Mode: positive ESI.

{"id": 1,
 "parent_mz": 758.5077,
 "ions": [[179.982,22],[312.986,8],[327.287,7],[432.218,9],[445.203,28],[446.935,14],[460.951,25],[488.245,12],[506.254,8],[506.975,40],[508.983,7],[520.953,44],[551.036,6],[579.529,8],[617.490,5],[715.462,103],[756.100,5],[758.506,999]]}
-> Likely the lipid PE 34:0 (C39H78NO8P, [M+K]+). This ion alone may not settle the call. Retention 433 s.

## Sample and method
Sample origin: Homo sapiens
Run type: standard
Study: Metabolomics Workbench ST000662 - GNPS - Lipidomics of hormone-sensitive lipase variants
